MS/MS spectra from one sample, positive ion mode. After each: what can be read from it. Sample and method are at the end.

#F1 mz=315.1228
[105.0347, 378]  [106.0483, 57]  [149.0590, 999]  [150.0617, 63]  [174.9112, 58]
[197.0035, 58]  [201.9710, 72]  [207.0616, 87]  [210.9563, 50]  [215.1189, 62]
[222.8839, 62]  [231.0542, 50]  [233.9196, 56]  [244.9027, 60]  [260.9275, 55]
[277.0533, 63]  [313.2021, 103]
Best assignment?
Tentatively Diethylene glycol dibenzoate, O=C(OCCOCCOC(=O)c1ccccc1)c1ccccc1 (C18H18O5, [M+H]+). It comes off at 2 s.
Ranked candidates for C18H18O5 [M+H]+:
- Diethylene glycol dibenzoate, O=C(OCCOCCOC(=O)c1ccccc1)c1ccccc1 70%
- other 30%

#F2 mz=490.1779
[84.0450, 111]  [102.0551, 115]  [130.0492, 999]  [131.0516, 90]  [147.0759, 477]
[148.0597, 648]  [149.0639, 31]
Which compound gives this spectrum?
Reads as magnesium adduct ion (MgC17H30N4O11+). It comes off at 17 s.

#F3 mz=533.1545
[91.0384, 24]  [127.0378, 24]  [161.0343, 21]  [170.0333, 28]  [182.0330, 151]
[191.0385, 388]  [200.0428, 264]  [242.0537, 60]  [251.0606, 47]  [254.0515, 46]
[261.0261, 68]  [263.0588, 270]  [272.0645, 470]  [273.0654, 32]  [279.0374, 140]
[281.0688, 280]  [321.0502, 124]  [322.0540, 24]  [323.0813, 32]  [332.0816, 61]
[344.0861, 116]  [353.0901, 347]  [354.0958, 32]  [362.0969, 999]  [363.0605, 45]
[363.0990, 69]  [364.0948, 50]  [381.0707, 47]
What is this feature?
Losses from the precursor: C6H12O6 to 353.0901. Tentative formulas, best first: C20H29N4O11S+, score 0.15. It comes off at 22 s.

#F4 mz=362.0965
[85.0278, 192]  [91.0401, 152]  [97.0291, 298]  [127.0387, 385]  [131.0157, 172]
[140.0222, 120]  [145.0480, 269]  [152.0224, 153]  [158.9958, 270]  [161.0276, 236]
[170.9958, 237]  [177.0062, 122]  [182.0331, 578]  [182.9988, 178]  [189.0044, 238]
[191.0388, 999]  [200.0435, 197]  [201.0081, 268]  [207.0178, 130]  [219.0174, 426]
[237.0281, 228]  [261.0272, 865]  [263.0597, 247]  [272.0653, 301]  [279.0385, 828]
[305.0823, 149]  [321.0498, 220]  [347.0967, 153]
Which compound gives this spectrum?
Losses from the precursor: C6H10O5 to 200.0435, C6H12O6 to 182.0331. Fragments with one fitting formula: 97.0291 C5H5O2+, 85.0278 C4H5O2+. It comes off at 23 s.

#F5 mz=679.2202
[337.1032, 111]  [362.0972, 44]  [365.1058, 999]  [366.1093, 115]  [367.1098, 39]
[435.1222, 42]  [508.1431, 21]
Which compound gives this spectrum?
Tentative formulas, best first: C27H39N2O18+, score 0.09. It comes off at 36 s.

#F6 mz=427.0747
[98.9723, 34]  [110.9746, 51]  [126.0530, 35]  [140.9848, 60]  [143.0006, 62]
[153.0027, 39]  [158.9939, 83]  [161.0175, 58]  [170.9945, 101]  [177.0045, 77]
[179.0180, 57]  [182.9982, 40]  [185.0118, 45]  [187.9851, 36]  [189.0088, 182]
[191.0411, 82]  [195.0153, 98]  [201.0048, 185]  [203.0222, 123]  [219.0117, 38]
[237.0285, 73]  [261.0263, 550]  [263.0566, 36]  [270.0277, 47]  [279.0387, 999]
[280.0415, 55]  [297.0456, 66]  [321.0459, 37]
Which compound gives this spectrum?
Tentative formulas, best first: C16H19N4O6S2+, score 0.18. It comes off at 39 s.

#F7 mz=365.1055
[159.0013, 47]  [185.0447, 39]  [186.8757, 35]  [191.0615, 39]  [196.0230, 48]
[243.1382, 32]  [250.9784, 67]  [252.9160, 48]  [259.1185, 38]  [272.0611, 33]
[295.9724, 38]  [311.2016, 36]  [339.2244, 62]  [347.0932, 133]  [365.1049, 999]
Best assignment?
Best ion formula, uncertain: C12H22NaO11+. It comes off at 53 s.

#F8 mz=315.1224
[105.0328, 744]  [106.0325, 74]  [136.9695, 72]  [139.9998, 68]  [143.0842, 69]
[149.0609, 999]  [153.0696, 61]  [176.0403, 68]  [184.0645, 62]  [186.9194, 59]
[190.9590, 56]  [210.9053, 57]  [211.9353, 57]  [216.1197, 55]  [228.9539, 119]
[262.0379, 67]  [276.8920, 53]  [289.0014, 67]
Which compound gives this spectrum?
Composition C18H19O5+; not identified further. It comes off at 117 s.

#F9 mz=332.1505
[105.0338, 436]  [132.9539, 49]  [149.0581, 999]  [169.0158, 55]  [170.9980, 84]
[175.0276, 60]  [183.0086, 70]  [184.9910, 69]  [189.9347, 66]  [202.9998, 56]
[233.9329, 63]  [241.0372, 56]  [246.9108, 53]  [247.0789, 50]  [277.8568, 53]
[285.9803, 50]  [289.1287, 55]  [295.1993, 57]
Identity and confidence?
Composition C18H22NO5+; not identified further. This scan alone may not settle the call. Some main peaks are unassigned, so the spectrum may be mixed. It comes off at 130 s.

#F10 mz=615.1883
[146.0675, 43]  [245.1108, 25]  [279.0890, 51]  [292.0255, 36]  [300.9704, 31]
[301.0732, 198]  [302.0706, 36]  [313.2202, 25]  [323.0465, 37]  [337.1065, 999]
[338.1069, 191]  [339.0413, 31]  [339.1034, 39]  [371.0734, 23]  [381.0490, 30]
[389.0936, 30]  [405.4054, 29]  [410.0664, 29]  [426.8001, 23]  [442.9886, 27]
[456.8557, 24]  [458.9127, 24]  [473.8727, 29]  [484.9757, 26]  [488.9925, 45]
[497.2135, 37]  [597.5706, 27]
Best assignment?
No confident match or formula. It comes off at 153 s.

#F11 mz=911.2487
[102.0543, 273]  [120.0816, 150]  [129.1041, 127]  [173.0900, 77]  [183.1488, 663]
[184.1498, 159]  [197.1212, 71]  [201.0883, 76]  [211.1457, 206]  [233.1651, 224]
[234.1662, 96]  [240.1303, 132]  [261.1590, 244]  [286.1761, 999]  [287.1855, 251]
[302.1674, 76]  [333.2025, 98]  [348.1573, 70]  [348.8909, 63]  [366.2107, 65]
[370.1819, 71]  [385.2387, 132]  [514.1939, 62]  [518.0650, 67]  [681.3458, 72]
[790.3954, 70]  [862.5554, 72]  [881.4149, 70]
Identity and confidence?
Fragments with one fitting formula: 120.0816 C8H10N+, 102.0543 C4H8NO2+. Possible markers: 120.0816 (phenylalanine immonium). It comes off at 221 s.

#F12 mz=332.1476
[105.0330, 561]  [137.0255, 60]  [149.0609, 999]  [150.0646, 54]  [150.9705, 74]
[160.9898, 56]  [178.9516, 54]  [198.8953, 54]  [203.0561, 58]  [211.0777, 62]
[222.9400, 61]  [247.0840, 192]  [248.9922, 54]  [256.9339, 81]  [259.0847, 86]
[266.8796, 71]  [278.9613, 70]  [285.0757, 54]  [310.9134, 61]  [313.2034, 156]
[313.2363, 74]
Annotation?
Best ion formula, uncertain: C18H22NO5+. This scan alone may not settle the call. It comes off at 223 s.

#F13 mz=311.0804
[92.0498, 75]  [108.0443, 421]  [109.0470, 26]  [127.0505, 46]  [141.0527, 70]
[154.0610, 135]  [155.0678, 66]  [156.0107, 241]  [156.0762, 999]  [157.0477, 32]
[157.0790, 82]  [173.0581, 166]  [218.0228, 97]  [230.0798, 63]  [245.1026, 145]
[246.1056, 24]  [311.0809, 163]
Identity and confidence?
[M+H]+ of C12H14N4O4S, probably Sulfadimethoxine, COc1cc(NS(=O)(=O)c2ccc(N)cc2)nc(OC)n1. Class: Benzene and substituted derivatives. It comes off at 230 s.
Ranked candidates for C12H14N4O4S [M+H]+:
- Sulfadimethoxine, COc1cc(NS(=O)(=O)c2ccc(N)cc2)nc(OC)n1 78%
- sulphamoprine, COc1cc(OC)nc(NS(=O)(=O)c2ccc(N)cc2)n1 9%
- Sulfadoxine, COc1ncnc(NS(=O)(=O)c2ccc(N)cc2)c1OC 5%
- other 8%

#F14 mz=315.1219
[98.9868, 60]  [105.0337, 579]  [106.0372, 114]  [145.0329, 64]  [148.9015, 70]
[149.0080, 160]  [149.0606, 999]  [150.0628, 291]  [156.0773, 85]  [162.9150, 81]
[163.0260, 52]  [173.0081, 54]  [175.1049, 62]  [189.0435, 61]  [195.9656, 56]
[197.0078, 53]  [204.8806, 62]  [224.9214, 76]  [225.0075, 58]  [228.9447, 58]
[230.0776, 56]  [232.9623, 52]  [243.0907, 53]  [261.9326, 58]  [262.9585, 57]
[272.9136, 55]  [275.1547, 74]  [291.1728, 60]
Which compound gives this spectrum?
[M+H]+ of C18H18O5; probably Diethylene glycol dibenzoate, O=C(OCCOCCOC(=O)c1ccccc1)c1ccccc1 or a near isomer. It comes off at 246 s.
Ranked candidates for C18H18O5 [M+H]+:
- Diethylene glycol dibenzoate, O=C(OCCOCCOC(=O)c1ccccc1)c1ccccc1 47%
- other 53%

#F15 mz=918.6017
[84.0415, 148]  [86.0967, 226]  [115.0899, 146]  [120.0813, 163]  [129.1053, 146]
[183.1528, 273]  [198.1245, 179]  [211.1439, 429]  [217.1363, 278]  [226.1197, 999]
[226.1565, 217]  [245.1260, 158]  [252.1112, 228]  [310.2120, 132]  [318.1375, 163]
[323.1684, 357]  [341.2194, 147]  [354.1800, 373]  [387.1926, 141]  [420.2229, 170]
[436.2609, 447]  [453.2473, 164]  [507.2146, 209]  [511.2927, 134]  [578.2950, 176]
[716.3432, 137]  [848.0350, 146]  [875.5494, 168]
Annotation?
Fragments with one fitting formula: 120.0813 C8H10N+, 86.0967 C5H12N+. Possible markers: 120.0813 (phenylalanine immonium), 86.0967 (leucine or isoleucine immonium). It comes off at 300 s.

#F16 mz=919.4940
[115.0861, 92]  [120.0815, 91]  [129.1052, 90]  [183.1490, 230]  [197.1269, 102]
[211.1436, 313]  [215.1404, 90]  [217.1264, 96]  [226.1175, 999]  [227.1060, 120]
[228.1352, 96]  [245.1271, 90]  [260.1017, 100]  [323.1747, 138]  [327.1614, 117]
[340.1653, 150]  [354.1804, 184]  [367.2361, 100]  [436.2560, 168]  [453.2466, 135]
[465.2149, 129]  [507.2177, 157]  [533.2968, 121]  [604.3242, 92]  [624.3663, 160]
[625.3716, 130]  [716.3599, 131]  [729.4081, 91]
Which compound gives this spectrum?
Fragments with one fitting formula: 120.0815 C8H10N+, 115.0861 C5H11N2O+. It comes off at 304 s.

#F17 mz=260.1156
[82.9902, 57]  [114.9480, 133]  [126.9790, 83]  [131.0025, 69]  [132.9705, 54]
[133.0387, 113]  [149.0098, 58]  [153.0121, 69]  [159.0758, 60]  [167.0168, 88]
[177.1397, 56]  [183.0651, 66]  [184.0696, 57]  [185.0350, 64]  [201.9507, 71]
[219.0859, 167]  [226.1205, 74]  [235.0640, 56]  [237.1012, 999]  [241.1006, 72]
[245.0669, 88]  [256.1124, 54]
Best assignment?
Reads as metal adduct ion. This scan alone may not settle the call. It comes off at 310 s.

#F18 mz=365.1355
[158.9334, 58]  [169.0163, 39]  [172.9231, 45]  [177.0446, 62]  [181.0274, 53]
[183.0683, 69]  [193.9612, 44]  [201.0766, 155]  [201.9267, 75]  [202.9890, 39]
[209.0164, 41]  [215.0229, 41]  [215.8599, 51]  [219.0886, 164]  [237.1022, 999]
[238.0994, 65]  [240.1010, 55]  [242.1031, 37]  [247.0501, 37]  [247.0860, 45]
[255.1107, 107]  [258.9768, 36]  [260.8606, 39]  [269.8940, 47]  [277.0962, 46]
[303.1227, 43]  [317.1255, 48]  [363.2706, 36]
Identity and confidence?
Unassigned. It comes off at 311 s.

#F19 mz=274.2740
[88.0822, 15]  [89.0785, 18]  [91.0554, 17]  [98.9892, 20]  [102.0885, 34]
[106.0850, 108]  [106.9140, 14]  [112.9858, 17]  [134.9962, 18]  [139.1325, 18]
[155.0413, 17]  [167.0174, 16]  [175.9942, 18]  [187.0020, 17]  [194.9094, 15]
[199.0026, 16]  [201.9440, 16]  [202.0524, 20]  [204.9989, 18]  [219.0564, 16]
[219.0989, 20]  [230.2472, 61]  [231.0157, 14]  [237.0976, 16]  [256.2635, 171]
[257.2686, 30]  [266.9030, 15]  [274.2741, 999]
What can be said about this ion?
Losses from the precursor: H2O to 256.2635. Composition C16H36NO2+; not identified further. It comes off at 318 s.

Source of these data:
Sample origin: Homo sapiens
Acquired on: maXis
Clinical group: healthy
Extract: methanol-water (4:1)
Method: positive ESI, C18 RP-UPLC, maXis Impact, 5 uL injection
Material: breast milk
Repository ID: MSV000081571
